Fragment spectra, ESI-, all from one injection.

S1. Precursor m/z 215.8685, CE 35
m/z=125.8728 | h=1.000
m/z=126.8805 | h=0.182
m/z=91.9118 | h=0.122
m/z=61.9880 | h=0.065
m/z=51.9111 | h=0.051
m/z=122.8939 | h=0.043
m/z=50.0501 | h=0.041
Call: Reads as inorganic or metal-containing ion. (p = 0.80). Retention 174 s.

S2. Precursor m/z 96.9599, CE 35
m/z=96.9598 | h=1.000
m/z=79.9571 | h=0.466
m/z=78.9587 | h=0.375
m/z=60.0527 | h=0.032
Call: Reads as inorganic or metal-containing ion. A better scan would help confirm this. (p = 0.78). Retention 176 s.

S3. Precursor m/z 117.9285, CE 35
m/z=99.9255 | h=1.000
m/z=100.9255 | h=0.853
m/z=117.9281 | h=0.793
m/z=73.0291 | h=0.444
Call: Reads as inorganic or metal-containing ion. (p = 0.80). Retention 176 s.

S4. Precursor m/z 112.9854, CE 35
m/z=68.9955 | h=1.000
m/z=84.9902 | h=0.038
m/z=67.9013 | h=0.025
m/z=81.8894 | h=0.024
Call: [M-H]- of C2HF3O2; best candidate, uncertain: Trifluoroacetic acid, O=C(O)C(F)(F)F. (p = 0.60). Retention 173 s.
Chance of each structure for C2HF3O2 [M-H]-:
- 0.60 Trifluoroacetic acid, O=C(O)C(F)(F)F
- 0.40 other
Annotated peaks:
- m/z 68.9955 CF3- (CO2 lost)

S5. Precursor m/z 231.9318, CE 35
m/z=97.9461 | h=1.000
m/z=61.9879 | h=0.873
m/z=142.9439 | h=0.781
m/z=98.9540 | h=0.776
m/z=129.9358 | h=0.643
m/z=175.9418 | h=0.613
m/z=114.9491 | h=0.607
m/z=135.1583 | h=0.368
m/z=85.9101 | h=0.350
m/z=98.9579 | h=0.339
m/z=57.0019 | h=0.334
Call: Reads as inorganic or metal-containing ion. (p = 0.80). Retention 175 s.

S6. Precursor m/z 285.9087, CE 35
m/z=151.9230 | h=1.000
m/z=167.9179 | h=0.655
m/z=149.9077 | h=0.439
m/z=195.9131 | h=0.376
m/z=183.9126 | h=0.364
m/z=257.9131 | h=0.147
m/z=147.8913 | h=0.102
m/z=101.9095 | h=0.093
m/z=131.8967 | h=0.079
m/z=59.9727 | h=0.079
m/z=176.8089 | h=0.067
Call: Reads as inorganic or metal-containing ion. (p = 0.80). Retention 177 s.

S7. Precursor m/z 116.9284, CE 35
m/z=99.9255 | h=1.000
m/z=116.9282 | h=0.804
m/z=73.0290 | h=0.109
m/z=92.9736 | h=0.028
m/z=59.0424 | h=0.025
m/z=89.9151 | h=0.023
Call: Reads as inorganic or metal-containing ion. (p = 0.65). Retention 175 s.

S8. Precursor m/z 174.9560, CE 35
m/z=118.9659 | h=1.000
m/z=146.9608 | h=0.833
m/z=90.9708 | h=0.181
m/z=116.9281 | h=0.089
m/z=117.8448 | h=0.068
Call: Likely calcium adduct ion: CaC3H3O6-. (p = 0.89). Retention 177 s.

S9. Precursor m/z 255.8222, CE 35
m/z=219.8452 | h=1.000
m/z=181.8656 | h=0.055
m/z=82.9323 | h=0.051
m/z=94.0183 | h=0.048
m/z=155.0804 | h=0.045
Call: Reads as inorganic or metal-containing ion. (p = 0.65). Retention 176 s.

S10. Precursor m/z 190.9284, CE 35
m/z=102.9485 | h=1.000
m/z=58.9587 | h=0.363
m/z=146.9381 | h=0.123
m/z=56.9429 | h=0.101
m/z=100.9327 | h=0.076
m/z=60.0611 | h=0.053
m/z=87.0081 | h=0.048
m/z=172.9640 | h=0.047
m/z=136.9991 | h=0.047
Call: Reads as inorganic or metal-containing ion. (p = 0.80). Retention 174 s.

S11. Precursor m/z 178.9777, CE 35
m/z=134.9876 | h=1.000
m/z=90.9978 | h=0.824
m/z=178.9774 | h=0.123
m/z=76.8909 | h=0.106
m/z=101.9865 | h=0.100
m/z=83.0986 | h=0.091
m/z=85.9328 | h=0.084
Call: Reads as inorganic or metal-containing ion. (p = 0.65). Retention 177 s.

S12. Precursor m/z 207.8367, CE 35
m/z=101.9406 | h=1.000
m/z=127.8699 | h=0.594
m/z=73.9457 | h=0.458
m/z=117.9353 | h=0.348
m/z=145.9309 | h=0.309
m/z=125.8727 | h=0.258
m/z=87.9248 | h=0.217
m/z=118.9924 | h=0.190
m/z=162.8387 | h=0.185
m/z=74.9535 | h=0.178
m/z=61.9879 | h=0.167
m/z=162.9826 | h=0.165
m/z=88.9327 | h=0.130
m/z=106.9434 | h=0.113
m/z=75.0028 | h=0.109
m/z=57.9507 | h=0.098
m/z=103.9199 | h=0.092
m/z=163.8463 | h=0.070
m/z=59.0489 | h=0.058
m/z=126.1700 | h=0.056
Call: Reads as inorganic or metal-containing ion. (p = 0.80) The spectrum may be mixed. Retention 174 s.

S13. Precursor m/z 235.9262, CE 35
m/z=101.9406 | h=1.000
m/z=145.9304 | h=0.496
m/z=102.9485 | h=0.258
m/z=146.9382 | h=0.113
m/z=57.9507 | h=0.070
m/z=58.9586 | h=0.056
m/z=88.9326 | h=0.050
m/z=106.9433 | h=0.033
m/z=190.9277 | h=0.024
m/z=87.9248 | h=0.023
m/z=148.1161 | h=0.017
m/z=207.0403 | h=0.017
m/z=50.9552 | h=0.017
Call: Reads as inorganic or metal-containing ion. (p = 0.80). Retention 173 s.

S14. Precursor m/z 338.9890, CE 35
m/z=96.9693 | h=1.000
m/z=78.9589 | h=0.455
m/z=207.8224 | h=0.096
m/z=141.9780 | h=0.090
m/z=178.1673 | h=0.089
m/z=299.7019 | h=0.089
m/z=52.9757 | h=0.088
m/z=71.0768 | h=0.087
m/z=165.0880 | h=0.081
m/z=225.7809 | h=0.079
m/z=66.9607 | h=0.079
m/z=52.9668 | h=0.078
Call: Ion C6H13O12P2-, likely [M-H]- of C6H14O12P2; structure open. (p = 0.89). Retention 176 s.
Chance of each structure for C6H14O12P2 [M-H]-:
- 0.23 Fosfructose, O=P(O)(O)OCC1OC(O)(COP(=O)(O)O)C(O)C1O
- 0.14 Fructose 2,6-bisphosphate, O=P(O)(O)OCC1OC(CO)(OP(=O)(O)O)C(O)C1O
- 0.13 Glucose-1,6-diphosphate, O=P(O)(O)OCC1OC(OP(=O)(O)O)C(O)C(O)C1O
- 0.12 1,6-di-O-phosphono-fructose, O=C(COP(=O)(O)O)C(O)C(O)C(O)COP(=O)(O)O
- 0.38 other
Annotated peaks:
- m/z 78.9589 O3P-
- m/z 96.9693 H2O4P-

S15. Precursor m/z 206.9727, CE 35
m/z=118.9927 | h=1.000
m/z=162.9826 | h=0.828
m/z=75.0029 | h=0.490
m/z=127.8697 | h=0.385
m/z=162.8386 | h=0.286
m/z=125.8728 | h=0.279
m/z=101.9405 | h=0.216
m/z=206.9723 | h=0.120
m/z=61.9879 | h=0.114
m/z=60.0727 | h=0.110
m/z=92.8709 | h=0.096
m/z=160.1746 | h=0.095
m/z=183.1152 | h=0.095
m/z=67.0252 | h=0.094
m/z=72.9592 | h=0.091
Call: Reads as inorganic or metal-containing ion. (p = 0.80). Retention 177 s.

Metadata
Organism or sample type: Vibrio cholerae
Mass spectrometer: Thermo Fusion Orbitrap
Strain: N16961 background
Material: bacterial cells
Method: rp neg
Run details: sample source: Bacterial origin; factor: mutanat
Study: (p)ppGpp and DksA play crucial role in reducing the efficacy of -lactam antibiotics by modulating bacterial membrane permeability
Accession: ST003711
